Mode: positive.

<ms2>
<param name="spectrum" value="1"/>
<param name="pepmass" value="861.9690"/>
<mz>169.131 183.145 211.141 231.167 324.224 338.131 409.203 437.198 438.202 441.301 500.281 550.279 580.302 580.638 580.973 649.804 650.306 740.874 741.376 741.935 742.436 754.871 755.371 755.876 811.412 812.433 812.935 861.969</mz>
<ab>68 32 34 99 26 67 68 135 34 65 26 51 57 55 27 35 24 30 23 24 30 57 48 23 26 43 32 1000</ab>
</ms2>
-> Not annotated. Eluted at 310 s.

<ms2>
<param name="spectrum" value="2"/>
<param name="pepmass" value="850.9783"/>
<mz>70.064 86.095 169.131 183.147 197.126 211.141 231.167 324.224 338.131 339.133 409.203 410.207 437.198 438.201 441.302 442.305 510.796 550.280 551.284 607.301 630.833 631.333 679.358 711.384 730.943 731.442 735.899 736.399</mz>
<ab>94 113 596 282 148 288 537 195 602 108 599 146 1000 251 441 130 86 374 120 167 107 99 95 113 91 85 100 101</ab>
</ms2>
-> Low-mass fragments fit 86.095 C5H12N+, 70.064 C4H8N+. Eluted at 311 s.

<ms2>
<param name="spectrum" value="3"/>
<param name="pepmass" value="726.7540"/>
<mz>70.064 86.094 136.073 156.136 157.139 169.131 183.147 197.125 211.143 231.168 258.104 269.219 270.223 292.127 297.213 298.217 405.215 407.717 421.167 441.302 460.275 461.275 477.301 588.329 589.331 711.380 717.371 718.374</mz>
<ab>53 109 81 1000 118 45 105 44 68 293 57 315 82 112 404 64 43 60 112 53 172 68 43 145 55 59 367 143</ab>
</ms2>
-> Low-mass fragments fit 86.094 C5H12N+, 70.064 C4H8N+. Eluted at 315 s.

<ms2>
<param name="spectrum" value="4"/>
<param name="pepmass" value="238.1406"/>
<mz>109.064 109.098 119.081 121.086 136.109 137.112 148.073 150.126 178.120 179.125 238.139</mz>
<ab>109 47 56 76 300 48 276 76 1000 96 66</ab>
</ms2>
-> Tentative composition C13H20NO3+. This scan alone may not settle the call. Eluted at 330 s.
Peak formulas, by exact mass: m/z 109.064 C7H9O+; m/z 121.086 C5H13O3+; m/z 148.073 C9H10NO+; m/z 150.126 C10H16N+; m/z 178.120 C11H16NO+

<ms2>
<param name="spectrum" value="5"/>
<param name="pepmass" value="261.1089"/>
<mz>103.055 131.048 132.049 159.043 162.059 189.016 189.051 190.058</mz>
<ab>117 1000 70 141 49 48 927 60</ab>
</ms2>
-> Tentatively Isomeranzin, COc1ccc2ccc(=O)oc2c1CC(=O)C(C)C or a related isomer (C15H16O4, [M+H]+). Class: Coumarins and derivatives. Eluted at 348 s.
Structure candidates, most likely first: Meranzin, COc1ccc2ccc(=O)oc2c1CC(O)C(C)(C)O as [M+H-H2O]+ (0.13); Isomeranzin, COc1ccc2ccc(=O)oc2c1CC(=O)C(C)C as [M+H]+ (0.09); Meranzin, COc1ccc2ccc(=O)oc2c1CC1OC1(C)C as [M+H]+ (0.08); something else (0.70)
Peak formulas, by exact mass: m/z 103.055 C8H7+; m/z 131.048 C9H7O+; m/z 159.043 C10H7O2+

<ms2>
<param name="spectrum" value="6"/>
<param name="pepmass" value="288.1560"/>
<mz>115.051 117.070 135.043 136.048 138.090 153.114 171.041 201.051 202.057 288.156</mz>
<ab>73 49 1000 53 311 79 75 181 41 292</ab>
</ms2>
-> [M+H]+ of C17H21NO3, probably Piperanine, O=C(C=CCCc1ccc2c(c1)OCO2)N1CCCCC1. Class: Benzodioxoles. Eluted at 358 s.
Structure candidates for C17H21NO3 [M+H]+, most likely first: Piperanine, O=C(C=CCCc1ccc2c(c1)OCO2)N1CCCCC1 (0.81); something else (0.19)
Peak formulas, by exact mass: m/z 117.070 C9H9+; m/z 135.043 C8H7O2+ methylenedioxybenzyl or methoxybenzoyl; m/z 138.090 C8H12NO+ (piece *C=CC(=O)N1CCCCC1); m/z 171.041 C11H7O2+; m/z 288.156 precursor

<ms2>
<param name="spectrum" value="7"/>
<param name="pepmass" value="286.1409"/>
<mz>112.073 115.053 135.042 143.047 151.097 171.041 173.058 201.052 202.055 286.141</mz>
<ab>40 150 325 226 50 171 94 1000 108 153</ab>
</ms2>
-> Tentative composition C17H20NO3+. Class: Benzodioxoles. This scan alone may not settle the call. Eluted at 361 s.
Peak formulas, by exact mass: m/z 115.053 C9H7+; m/z 135.042 C8H7O2+; m/z 143.047 C10H7O+; m/z 173.058 C11H9O2+; m/z 201.052 C12H9O3+; m/z 286.141 precursor

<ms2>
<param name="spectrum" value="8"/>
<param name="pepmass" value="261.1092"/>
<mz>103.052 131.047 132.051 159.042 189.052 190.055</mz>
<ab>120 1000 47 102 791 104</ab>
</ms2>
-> Tentatively Isomeranzin, COc1ccc2ccc(=O)oc2c1CC(=O)C(C)C or a related isomer (C15H16O4, [M+H]+). Class: Coumarins and derivatives. Eluted at 382 s.
Structure candidates, most likely first: Meranzin, COc1ccc2ccc(=O)oc2c1CC(O)C(C)(C)O as [M+H-H2O]+ (0.13); Isomeranzin, COc1ccc2ccc(=O)oc2c1CC(=O)C(C)C as [M+H]+ (0.09); Meranzin, COc1ccc2ccc(=O)oc2c1CC1OC1(C)C as [M+H]+ (0.08); something else (0.70)
Peak formulas, by exact mass: m/z 103.052 C8H7+; m/z 131.047 C9H7O+; m/z 159.042 C10H7O2+; m/z 189.052 C11H9O3+

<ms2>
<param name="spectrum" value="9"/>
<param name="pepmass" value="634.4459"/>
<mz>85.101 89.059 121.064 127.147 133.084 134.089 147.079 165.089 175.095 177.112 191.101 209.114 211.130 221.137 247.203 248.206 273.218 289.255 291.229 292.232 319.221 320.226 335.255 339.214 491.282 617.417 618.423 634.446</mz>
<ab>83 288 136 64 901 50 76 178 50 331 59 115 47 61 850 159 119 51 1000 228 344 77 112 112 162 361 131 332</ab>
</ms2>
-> Tentatively Nonoxynol-9, CCCCCCCCCc1ccc(OCCOCCOCCOCCOCCOCCOCCOCCOCCO)cc1 (C33H60O10, [M+NH4]+). Class: Phenol ethers. Eluted at 456 s.
Structure candidates for C33H60O10 [M+NH4]+, most likely first: Nonoxynol-9, CCCCCCCCCc1ccc(OCCOCCOCCOCCOCCOCCOCCOCCOCCO)cc1 (0.53); CCC(C)CCC(CC)c1ccc(OCCOCCOCCOCCOCCOCCOCCOCCOCCO)cc1 (0.07); CCC(C)CC(C)(CC)c1ccc(OCCOCCOCCOCCOCCOCCOCCOCCOCCO)cc1 (0.06); CCCCCCC(C)(C)c1ccc(OCCOCCOCCOCCOCCOCCOCCOCCOCCO)cc1 (0.05); something else (0.29)
Peak formulas, by exact mass: m/z 85.101 C6H13+; m/z 89.059 C4H9O2+; m/z 121.064 C8H9O+; m/z 127.147 C9H19+; m/z 133.084 C6H13O3+; m/z 147.079 C10H11O+; m/z 165.089 C10H13O2+; m/z 175.095 C8H15O4+; m/z 177.112 C8H17O4+; m/z 209.114 C12H17O3+; m/z 211.130 C12H19O3+; m/z 221.137 C10H21O5+; m/z 247.203 C17H27O+; m/z 273.218 C19H29O+; m/z 289.255 C20H33O+; m/z 291.229 C19H31O2+; m/z 335.255 C21H35O3+; m/z 339.214 C19H31O5+; m/z 491.282 C24H43O10+; m/z 617.417 C33H61O10+; m/z 634.446 precursor

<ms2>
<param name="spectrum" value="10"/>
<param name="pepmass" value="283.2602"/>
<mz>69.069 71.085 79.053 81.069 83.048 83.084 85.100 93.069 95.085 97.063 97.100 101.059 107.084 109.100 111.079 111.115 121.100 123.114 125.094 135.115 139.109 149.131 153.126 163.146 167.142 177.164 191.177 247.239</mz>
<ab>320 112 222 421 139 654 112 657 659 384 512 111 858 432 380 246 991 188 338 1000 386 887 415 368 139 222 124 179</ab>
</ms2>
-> Ion C18H35O2+, likely [M+H]+ of C18H34O2; structure open. Class: Fatty Acyls. Eluted at 462 s.
Peak formulas, by exact mass: m/z 69.069 C5H9+; m/z 71.085 C5H11+; m/z 79.053 C6H7+; m/z 81.069 C6H9+; m/z 83.048 C5H7O+; m/z 83.084 C6H11+; m/z 85.100 C6H13+; m/z 93.069 C7H9+; m/z 95.085 C7H11+; m/z 97.063 C6H9O+; m/z 97.100 C7H13+; m/z 101.059 C5H9O2+; m/z 107.084 C8H11+; m/z 109.100 C8H13+; m/z 111.079 C7H11O+; m/z 111.115 C8H15+; m/z 121.100 C9H13+; m/z 125.094 C8H13O+; m/z 135.115 C10H15+; m/z 139.109 C9H15O+; m/z 149.131 C11H17+; m/z 153.126 C10H17O+; m/z 167.142 C11H19O+; m/z 247.239 C18H31+

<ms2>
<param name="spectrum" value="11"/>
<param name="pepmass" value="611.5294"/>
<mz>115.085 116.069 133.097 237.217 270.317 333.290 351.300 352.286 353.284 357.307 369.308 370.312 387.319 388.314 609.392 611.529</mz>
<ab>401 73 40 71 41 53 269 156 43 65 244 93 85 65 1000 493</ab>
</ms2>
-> Low-mass fragments fit 116.069 C5H10NO2+, 115.085 C5H11N2O+. Eluted at 473 s.

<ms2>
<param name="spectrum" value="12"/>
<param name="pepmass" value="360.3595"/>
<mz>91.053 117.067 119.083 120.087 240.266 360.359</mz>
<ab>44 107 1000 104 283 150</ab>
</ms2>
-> Tentatively (4-ethylphenyl)methyl-dimethyl-tetradecylazanium, CCCCCCCCCCCCCC[N+](C)(C)Cc1ccc(CC)cc1 or a related isomer (C25H46N, [M]+). Class: Benzene and substituted derivatives. Eluted at 477 s.
Structure candidates for C25H46N [M]+, most likely first: (4-ethylphenyl)methyl-dimethyl-tetradecylazanium, CCCCCCCCCCCCCC[N+](C)(C)Cc1ccc(CC)cc1 (0.61); something else (0.39)
Peak formulas, by exact mass: m/z 91.053 C7H7+; m/z 119.083 C9H11+; m/z 240.266 C16H34N+; m/z 360.359 precursor

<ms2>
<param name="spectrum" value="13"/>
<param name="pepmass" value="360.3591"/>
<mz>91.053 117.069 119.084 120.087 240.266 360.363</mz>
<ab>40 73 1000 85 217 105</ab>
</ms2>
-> Tentatively (4-ethylphenyl)methyl-dimethyl-tetradecylazanium, CCCCCCCCCCCCCC[N+](C)(C)Cc1ccc(CC)cc1 or a related isomer (C25H46N, [M]+). Class: Benzene and substituted derivatives. Eluted at 478 s.
Structure candidates for C25H46N [M]+, most likely first: (4-ethylphenyl)methyl-dimethyl-tetradecylazanium, CCCCCCCCCCCCCC[N+](C)(C)Cc1ccc(CC)cc1 (0.61); something else (0.39)
Peak formulas, by exact mass: m/z 91.053 C7H7+; m/z 117.069 C9H9+; m/z 119.084 C9H11+; m/z 240.266 C16H34N+; m/z 360.363 precursor

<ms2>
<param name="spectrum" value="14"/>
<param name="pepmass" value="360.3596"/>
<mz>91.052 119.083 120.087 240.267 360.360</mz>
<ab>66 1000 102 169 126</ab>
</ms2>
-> Tentatively (4-ethylphenyl)methyl-dimethyl-tetradecylazanium, CCCCCCCCCCCCCC[N+](C)(C)Cc1ccc(CC)cc1 or a related isomer (C25H46N, [M]+). Class: Benzene and substituted derivatives. Eluted at 485 s.
Structure candidates for C25H46N [M]+, most likely first: (4-ethylphenyl)methyl-dimethyl-tetradecylazanium, CCCCCCCCCCCCCC[N+](C)(C)Cc1ccc(CC)cc1 (0.62); something else (0.38)
Peak formulas, by exact mass: m/z 91.052 C7H7+; m/z 119.083 C9H11+; m/z 240.267 C16H34N+; m/z 360.360 precursor

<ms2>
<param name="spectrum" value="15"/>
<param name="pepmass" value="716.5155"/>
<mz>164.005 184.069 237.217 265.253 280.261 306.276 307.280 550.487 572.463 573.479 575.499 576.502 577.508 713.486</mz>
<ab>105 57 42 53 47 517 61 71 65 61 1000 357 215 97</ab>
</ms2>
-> Tentative composition C39H75NO8P+. Class: Glycerophospholipids. Eluted at 508 s.
Peak formulas, by exact mass: m/z 265.253 C18H33O+; m/z 280.261 C18H34NO+; m/z 306.276 C20H36NO+; m/z 575.499 C37H67O4+

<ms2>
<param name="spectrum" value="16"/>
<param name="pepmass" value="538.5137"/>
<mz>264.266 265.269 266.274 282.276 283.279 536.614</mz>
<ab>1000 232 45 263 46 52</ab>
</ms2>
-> Ranked ion formulas (unconfirmed): C34H68NO3+ (score 0.30, explains 60%). Eluted at 521 s.

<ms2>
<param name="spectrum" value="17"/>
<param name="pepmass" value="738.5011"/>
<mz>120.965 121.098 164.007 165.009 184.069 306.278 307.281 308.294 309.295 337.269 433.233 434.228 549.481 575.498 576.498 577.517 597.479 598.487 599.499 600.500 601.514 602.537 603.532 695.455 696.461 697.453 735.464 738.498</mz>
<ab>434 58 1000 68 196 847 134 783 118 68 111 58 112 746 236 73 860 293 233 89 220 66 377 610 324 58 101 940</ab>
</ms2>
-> Tentative composition C39H74NNaO8P+. Class: Glycerophospholipids. Eluted at 554 s.
Peak formulas, by exact mass: m/z 164.007 C2H8NNaO4P+; m/z 597.479 C37H66NaO4+; m/z 599.499 C37H68NaO4+; m/z 601.514 C37H70NaO4+; m/z 603.532 C37H72NaO4+; m/z 695.455 C37H69NaO8P+; m/z 696.461 C36H68NNaO8P+; m/z 738.498 precursor

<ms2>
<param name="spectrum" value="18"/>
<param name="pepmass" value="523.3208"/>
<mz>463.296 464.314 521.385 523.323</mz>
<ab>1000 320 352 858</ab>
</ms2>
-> Tentatively 2,3-diacetyloxypropyl 12-acetyloxyoctadecanoate, CCCCCCC(CCCCCCCCCCC(=O)OCC(COC(C)=O)OC(C)=O)OC(C)=O or a related isomer (C27H48O8, [M+Na]+). This scan alone may not settle the call. Eluted at 556 s.
Structure candidates for C27H48O8 [M+Na]+, most likely first: 2,3-diacetyloxypropyl 12-acetyloxyoctadecanoate, CCCCCCC(CCCCCCCCCCC(=O)OCC(COC(C)=O)OC(C)=O)OC(C)=O (0.34); 1,3-diacetyloxypropan-2-yl 12-acetyloxyoctadecanoate, CCCCCCC(CCCCCCCCCCC(=O)OC(COC(C)=O)COC(C)=O)OC(C)=O (0.06); CCCCCCCC(CCCCCCCCCC(=O)OCC(COC(C)=O)OC(C)=O)OC(C)=O (0.06); 2,3-diacetyloxypropyl 3-acetyloxyoctadecanoate, CCCCCCCCCCCCCCCC(CC(=O)OCC(COC(C)=O)OC(C)=O)OC(C)=O (0.03); something else (0.51)
Peak formulas, by exact mass: m/z 463.296 C25H44NaO6+; m/z 523.323 precursor

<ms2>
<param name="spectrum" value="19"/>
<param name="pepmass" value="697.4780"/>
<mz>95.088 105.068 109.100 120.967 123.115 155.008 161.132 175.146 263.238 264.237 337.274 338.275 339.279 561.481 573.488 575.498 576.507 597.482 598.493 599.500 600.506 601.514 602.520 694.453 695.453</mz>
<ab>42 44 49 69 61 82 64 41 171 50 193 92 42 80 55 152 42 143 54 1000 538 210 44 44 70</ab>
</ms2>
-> Tentatively the lipid PA 36:4 (C39H69O8P, [M+H]+). Eluted at 572 s.
Peak formulas, by exact mass: m/z 105.068 C8H9+; m/z 109.100 C8H13+; m/z 120.967 C2H2O4P+; m/z 123.115 C9H15+; m/z 155.008 C3H8O5P+; m/z 161.132 C12H17+; m/z 175.146 C13H19+; m/z 263.238 C18H31O+; m/z 337.274 C21H37O3+; m/z 573.488 C37H65O4+; m/z 597.482 C39H65O4+; m/z 599.500 C39H67O4+; m/z 601.514 C39H69O4+

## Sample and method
Source given for the study: food metagenome
Acquired on: maXis
This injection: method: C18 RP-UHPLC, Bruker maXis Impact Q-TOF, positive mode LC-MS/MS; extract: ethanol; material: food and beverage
Dataset: Global Foodomics dataset 3500
